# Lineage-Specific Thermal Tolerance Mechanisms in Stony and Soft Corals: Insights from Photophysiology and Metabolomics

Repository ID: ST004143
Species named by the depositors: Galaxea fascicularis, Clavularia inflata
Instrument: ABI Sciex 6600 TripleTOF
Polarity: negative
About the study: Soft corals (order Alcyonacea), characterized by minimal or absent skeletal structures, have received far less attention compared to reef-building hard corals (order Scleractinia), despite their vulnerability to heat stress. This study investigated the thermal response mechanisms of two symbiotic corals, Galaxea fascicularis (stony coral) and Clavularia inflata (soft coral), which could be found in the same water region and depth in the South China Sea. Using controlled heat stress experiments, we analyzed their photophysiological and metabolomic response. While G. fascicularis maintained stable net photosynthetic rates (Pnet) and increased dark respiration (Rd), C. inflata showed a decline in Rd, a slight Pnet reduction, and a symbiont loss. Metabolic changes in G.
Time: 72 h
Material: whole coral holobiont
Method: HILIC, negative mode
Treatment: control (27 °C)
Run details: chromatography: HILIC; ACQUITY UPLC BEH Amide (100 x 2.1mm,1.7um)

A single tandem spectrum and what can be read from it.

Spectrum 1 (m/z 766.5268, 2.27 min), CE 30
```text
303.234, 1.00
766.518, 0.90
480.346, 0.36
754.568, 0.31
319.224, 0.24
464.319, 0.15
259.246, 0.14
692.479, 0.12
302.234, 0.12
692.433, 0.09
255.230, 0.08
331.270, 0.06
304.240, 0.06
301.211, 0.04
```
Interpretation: A weak lead: PE 38:5, C43H76NO8P, [M-H]-. The selected precursor is its M+2 isotope peak.
